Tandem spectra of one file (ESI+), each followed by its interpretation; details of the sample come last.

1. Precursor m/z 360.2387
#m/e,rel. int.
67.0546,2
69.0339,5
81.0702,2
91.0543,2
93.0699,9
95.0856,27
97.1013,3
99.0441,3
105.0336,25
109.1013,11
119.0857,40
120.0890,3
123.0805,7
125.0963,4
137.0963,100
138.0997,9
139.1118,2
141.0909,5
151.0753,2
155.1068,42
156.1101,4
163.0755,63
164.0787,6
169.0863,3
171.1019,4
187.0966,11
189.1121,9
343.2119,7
Likely formula C18H30O6 ([M+NH4]+, ion C18H34NO6+). Estimated probability 0.88. Elutes at 4.3 min.
Assigned peaks: 69.0339 C4H5O+; 93.0699 C7H9+; 95.0856 C7H11+; 105.0336 C7H5O+; 109.1013 C8H13+; 119.0857 C9H11+; 123.0805 C8H11O+; 125.0963 C8H13O+; 137.0963 C9H13O+; 141.0909 C8H13O2+; 155.1068 C9H15O2+; 163.0755 C10H11O2+; 171.1019 C9H15O3+; 187.0966 C9H15O4+; 189.1121 C9H17O4+; 343.2119 C18H31O6+ (NH3 lost)

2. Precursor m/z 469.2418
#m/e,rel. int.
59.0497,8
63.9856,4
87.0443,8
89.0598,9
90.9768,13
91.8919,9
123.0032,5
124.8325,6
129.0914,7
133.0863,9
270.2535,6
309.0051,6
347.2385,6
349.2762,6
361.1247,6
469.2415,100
Ion formula probably C22H38NaO9+. This ion alone may not settle the call. Elutes at 4.3 min.

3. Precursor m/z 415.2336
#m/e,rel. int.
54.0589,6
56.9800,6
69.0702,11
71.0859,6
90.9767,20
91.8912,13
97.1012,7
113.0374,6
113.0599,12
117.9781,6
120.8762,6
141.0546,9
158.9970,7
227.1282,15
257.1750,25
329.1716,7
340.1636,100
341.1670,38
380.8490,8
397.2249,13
Ion formula C21H35O8+; adduct and structure open. A better scan would help confirm this. Elutes at 4.4 min.

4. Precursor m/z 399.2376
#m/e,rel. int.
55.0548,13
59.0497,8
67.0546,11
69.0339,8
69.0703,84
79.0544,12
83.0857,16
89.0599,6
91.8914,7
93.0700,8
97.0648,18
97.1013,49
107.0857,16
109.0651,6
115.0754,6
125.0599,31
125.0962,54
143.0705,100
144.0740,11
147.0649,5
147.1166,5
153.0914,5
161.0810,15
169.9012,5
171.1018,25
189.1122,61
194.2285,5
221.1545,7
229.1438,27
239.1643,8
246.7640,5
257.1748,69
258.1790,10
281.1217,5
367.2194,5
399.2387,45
Ion formula probably C21H35O7+. This ion alone may not settle the call. Estimated probability 0.89. Elutes at 4.4 min.
Assigned peaks: 55.0548 C4H7+; 59.0497 C3H7O+; 67.0546 C5H7+; 69.0339 C4H5O+; 69.0703 C5H9+; 79.0544 C6H7+; 83.0857 C6H11+; 89.0599 C4H9O2+; 93.0700 C7H9+; 97.0648 C6H9O+; 97.1013 C7H13+; 107.0857 C8H11+; 109.0651 C7H9O+; 115.0754 C6H11O2+; 125.0599 C7H9O2+; 125.0962 C8H13O+; 143.0705 C7H11O3+; 147.0649 C6H11O4+; 147.1166 C11H15+; 153.0914 C9H13O2+; 161.0810 C7H13O4+; 171.1018 C9H15O3+; 189.1122 C9H17O4+; 221.1545 C14H21O2+; 229.1438 C12H21O4+; 239.1643 C14H23O3+; 257.1748 C14H25O4+; 399.2387 C21H35O7+ precursor

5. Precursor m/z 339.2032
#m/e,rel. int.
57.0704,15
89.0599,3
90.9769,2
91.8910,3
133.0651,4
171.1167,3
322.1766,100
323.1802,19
Likely formula C16H23N3O4 ([M+NH4]+, ion C16H27N4O4+). Estimated probability 0.77. Elutes at 4.8 min.
Possible structures for C16H23N3O4 [M+NH4]+ (probability): CC(C)(C)C(=O)Nc1cc(NC(=O)C(C)(C)C)cc([N+](=O)[O-])c1: 0.45; none of these: 0.55
Assigned peaks: 57.0704 C4H9+; 322.1766 C16H24N3O4+ (NH3 lost)

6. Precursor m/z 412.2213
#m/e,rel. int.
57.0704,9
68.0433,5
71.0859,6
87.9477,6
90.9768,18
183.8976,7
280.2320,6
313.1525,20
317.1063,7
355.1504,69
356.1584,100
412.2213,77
Losses from the precursor: C4H8 to 356.1584. Small ions: 71.0859 C5H11+. Formula candidates: C22H39BrNO+, score 0.10. Elutes at 5.8 min.

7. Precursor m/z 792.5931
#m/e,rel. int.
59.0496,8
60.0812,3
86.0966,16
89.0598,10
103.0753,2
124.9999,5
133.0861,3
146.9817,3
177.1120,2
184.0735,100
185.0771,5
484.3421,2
Probably PC O-38:6, C46H82NO7P, as [M+H]+. Estimated probability 0.90. Elutes at 6.1 min.
Assigned peaks: 59.0496 C3H7O+; 86.0966 C5H12N+; 124.9999 C2H6O4P+; 184.0735 C5H15NO4P+

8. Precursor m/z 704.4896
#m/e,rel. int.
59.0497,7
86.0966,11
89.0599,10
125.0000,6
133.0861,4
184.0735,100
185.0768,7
Small ions: 89.0599 C4H9O2+, 86.0966 C5H12N+, 59.0497 C3H7O+. Elutes at 6.7 min.

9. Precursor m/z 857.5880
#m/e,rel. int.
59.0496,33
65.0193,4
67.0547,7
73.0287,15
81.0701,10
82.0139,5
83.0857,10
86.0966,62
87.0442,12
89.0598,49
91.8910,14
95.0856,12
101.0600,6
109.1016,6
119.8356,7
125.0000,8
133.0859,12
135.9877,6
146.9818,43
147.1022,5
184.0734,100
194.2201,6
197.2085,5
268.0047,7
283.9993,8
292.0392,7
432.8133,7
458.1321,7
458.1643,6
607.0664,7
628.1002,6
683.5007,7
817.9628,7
Ion formula probably C48H84NNaO8P+. What was isolated is the M+1 isotope of that ion. Estimated probability 0.74. Elutes at 6.9 min.

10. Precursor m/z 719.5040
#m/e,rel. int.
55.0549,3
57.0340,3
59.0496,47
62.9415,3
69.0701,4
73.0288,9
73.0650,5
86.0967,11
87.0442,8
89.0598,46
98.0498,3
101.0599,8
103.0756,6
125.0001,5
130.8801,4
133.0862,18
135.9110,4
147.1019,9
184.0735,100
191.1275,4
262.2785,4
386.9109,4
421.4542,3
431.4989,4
Small ions: 147.1019 C7H15O3+, 133.0862 C6H13O3+, 103.0756 C5H11O2+, 101.0599 C5H9O2+, 89.0598 C4H9O2+, 87.0442 C4H7O2+, 86.0967 C5H12N+, 73.0650 C4H9O+, 73.0288 C3H5O2+, 59.0496 C3H7O+. Elutes at 6.9 min.

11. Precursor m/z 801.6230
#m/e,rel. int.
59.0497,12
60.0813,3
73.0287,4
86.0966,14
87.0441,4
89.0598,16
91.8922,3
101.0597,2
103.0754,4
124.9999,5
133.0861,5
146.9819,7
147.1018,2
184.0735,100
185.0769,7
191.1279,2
Small ions: 133.0861 C6H13O3+, 89.0598 C4H9O2+, 86.0966 C5H12N+, 59.0497 C3H7O+. Elutes at 7.1 min.

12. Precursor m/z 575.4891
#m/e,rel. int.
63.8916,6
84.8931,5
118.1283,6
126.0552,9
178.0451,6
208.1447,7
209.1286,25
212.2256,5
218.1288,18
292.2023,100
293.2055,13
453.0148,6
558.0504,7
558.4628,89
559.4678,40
Likely formula C34H59N3O3 ([M+NH4]+, ion C34H63N4O3+). Estimated probability 0.89. Elutes at 7.6 min.
Possible structures for C34H59N3O3 [M+NH4]+ (probability): CCCCCCCCCCCCCCCCCC(=O)Nc1cc(NC(=O)C(C)(C)C)cc(NC(=O)C(C)(C)C)c1 (in silico): 0.17; none of these: 0.83
Assigned peaks: 126.0552 C6H8NO2+; 208.1447 C11H18N3O+; 209.1286 C11H17N2O2+; 218.1288 C12H16N3O+; 292.2023 C16H26N3O2+; 558.4628 C34H60N3O3+ (NH3 lost)

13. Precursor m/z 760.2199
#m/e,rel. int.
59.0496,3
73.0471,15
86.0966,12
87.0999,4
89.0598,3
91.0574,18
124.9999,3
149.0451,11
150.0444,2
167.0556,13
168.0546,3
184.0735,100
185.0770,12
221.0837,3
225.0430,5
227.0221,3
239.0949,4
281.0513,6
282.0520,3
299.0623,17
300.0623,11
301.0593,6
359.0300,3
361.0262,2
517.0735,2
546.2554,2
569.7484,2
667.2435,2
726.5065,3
Small ions: 149.0451 C5H9O5+, 86.0966 C5H12N+. Elutes at 7.7 min.

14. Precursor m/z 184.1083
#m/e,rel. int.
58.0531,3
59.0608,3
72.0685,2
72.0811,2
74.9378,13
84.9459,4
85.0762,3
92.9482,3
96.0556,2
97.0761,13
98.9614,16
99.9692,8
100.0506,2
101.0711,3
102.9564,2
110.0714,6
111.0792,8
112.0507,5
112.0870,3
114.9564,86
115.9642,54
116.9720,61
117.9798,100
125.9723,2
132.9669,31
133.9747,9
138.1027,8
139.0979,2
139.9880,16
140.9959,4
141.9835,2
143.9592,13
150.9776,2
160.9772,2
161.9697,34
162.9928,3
Ion formula probably C8H14N3O2+. This spectrum alone may not be enough to confirm it. Much of the strong signal is not assigned to this ion. Elutes at 7.8 min.

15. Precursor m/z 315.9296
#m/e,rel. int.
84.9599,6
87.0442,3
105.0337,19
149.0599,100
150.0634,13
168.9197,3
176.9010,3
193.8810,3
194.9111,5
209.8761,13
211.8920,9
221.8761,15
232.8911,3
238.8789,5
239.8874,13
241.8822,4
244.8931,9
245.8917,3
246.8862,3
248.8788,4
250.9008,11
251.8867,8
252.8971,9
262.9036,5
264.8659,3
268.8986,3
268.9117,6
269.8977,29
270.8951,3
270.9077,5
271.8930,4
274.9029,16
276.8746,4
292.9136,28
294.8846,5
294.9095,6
Reads as inorganic or metal-containing ion. Estimated probability 0.80. Elutes at 8.3 min.

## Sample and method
Organism or sample type: Mus musculus
Mass spectrometer: Q Exactive
Preparation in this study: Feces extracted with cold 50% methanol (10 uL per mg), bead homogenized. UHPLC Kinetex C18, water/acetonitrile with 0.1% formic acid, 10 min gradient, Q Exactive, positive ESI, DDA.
Method: C18 positive mode DDA Q Exactive
Material: serum
Dataset: Maternal Infant Mouse Antibiotics
